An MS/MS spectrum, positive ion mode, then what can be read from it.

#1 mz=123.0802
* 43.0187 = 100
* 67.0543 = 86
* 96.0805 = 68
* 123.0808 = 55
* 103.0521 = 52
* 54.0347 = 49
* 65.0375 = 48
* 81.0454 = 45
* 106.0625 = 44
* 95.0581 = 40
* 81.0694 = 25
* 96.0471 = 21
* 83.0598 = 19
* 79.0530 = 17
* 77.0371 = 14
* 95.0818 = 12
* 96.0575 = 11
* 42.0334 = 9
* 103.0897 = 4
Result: Precursor loses C2H2O to 81.0694. Likely formula C8H10O ([M+H]+, ion C8H11O+).

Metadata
Sample origin: Homo sapiens
Acquired on: 6545 Q-TOF LC/MS
Study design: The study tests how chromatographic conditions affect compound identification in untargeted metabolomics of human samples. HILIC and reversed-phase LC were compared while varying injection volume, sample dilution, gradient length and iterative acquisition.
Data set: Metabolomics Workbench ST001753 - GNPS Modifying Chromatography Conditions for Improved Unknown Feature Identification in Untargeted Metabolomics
Tags: GNPS
